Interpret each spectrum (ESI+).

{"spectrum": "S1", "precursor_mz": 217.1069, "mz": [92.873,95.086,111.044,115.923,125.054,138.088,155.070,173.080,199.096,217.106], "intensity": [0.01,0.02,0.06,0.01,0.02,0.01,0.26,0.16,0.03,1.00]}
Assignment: Tentatively Lactone G (AA-DEG), O=C1CCCCC(=O)OCCOCCO1 (C10H16O5, [M+H]+). This scan alone may not settle the call. Confidence 0.59. Observed at 3.6 min.
Peaks:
m/z 95.086 C7H11+
m/z 111.044 C6H7O2+
m/z 155.070 C8H11O3+
m/z 173.080 C8H13O4+
m/z 199.096 C10H15O4+
m/z 217.106 C10H17O5+ (precursor)
Possible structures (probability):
Lactone G (AA-DEG), O=C1CCCCC(=O)OCCOCCO1 as [M+H]+: 59%
bis(2-hydroxyethyl) hexanedioate, O=C(CCCCC(=O)OCCO)OCCO as [M+H-H2O]+: 6%
6-[2-(2-hydroxyethoxy)ethoxy]-6-oxohexanoic acid, O=C(O)CCCCC(=O)OCCOCCO as [M+H-H2O]+: 5%
not listed: 30%

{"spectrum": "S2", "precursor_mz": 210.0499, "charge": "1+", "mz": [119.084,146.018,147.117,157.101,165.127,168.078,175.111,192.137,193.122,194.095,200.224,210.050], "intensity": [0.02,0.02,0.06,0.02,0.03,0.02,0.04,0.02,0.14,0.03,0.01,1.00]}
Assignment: Formula: undetermined. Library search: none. Observed at 4.0 min.

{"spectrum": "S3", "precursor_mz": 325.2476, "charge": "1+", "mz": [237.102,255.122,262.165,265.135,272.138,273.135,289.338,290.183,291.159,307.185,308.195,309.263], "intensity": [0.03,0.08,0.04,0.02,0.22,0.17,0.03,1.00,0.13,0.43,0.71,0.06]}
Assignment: Tentative composition C18H33N2O3+. This scan alone may not settle the call. Much of the strong signal is not assigned to this ion. Observed at 5.2 min.

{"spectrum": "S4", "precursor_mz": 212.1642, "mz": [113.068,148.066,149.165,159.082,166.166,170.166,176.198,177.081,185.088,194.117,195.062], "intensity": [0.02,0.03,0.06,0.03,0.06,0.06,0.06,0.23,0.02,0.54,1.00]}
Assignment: Ion formula C12H22NO2+; adduct and structure open. This scan alone may not settle the call. Much of the strong signal is not assigned to this ion. Observed at 5.3 min.

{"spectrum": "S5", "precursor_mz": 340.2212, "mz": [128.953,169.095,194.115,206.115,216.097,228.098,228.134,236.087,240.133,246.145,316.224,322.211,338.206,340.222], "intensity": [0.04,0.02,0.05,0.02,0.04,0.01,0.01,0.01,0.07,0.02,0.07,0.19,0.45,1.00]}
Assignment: Precursor loses H2O to 322.211. Candidate ion formulas, none certain: C17H30N3O4+ (score 0.76, explains 59%). If right, neutral C17H29N3O4, [M+H]+. Under C17H30N3O4+: main product ions: 322.211 C17H28N3O3+, 246.145 C10H20N3O4+, 240.133 C11H18N3O3+, 216.097 C8H14N3O4+. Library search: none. Observed at 11.2 min.

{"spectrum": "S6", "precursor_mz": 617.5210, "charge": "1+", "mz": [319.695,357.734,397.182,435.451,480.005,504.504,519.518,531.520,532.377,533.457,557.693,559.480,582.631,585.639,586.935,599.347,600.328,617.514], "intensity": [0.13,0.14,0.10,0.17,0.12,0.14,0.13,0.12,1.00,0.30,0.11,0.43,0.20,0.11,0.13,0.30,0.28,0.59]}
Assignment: Precursor loses C3H2O3 to 531.520. Formula: undetermined. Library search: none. Observed at 12.6 min.

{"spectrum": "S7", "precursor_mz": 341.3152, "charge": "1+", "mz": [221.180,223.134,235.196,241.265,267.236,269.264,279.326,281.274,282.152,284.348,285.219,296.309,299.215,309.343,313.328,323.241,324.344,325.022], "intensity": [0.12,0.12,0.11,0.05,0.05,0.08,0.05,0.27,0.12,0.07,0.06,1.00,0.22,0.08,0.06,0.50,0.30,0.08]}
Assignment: Tentative composition C20H41N2O2+. Observed at 14.5 min.

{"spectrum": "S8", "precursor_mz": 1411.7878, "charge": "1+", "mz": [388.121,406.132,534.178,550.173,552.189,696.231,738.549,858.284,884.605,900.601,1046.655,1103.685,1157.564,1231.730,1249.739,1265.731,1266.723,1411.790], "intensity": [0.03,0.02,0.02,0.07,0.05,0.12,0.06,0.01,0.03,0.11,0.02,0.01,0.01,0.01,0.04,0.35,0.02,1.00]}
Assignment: Precursor loses C6H10O4 to 1265.731, C6H10O5 to 1249.739. Formula: undetermined. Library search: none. Observed at 45.0 min.

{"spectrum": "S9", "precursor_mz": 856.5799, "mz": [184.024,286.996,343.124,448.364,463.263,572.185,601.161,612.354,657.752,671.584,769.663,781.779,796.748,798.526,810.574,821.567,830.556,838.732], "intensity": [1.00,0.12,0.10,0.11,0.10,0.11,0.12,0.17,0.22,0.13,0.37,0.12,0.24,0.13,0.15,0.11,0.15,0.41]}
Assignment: Tentatively the lipid PC 40:6 (C48H84NO8P, [M+Na]+). Observed at 48.9 min.

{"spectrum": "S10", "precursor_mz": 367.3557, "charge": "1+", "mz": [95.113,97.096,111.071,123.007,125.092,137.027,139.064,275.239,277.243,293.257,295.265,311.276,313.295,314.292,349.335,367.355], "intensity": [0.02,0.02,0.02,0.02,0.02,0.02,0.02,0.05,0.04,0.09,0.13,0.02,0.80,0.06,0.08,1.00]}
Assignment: Tentative composition C24H47O2+. Observed at 49.5 min.

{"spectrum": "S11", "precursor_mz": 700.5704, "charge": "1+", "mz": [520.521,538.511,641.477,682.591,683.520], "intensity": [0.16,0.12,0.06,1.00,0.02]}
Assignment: Tentative composition C40H78NO8+. Much of the strong signal is not assigned to this ion. Observed at 52.6 min.

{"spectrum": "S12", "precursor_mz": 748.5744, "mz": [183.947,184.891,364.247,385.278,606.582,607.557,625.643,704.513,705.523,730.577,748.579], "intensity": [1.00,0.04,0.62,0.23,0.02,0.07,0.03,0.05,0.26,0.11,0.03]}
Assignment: Candidate ion formulas, none certain: C41H84NO6P2+ (score 0.56, explains 74%). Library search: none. Observed at 56.1 min.

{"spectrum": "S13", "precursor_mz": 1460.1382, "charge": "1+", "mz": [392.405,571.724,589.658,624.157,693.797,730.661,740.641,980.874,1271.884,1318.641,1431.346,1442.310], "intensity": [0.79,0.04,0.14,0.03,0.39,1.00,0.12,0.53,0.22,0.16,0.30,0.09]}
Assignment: Tentative composition C82H161N2O14P2+. Another ion of the same compound would help confirm this. Much of the strong signal is not assigned to this ion. Observed at 60.8 min.

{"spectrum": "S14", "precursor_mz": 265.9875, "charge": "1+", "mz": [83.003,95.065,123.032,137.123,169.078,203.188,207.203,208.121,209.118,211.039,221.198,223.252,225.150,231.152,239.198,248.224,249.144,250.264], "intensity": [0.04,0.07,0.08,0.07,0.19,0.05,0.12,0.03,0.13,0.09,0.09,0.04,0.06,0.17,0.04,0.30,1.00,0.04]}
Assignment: Reads as inorganic or metal-containing ion. This scan alone may not settle the call. Confidence 0.78. Observed at 62.6 min.

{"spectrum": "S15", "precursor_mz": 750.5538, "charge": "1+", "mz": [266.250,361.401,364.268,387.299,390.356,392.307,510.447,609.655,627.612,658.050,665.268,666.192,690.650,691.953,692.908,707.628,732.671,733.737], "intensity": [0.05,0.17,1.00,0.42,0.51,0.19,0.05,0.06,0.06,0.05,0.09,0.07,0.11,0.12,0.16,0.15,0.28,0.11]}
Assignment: Candidate ion formulas, none certain: C40H82NO7P2+ (score 0.21, explains 43%). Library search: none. Observed at 80.5 min.

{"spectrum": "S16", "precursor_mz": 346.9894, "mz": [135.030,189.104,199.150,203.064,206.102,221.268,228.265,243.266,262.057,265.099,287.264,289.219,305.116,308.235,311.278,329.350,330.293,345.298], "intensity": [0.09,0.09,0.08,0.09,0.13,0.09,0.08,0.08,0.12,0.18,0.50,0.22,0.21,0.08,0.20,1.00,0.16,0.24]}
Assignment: Fragments with one fitting formula: 135.030 C5H3N4O+. Formula: undetermined. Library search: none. Observed at 83.9 min.

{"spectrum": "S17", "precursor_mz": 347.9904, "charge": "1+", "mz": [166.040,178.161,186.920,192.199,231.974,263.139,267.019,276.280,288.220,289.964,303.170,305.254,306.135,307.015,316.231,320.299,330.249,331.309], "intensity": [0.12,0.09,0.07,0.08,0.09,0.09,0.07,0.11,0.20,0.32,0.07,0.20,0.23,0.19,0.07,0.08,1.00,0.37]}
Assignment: Formula: undetermined. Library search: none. Observed at 86.0 min.

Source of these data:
Source: Homo sapiens
MS platform: LTQ Orbitrap Velos
Material: Calu-3 2B4 cells
Time: 3 hours
Treatment: MERS-CoV delta16 mutant infection
Method: lipidomics, positive mode
Study: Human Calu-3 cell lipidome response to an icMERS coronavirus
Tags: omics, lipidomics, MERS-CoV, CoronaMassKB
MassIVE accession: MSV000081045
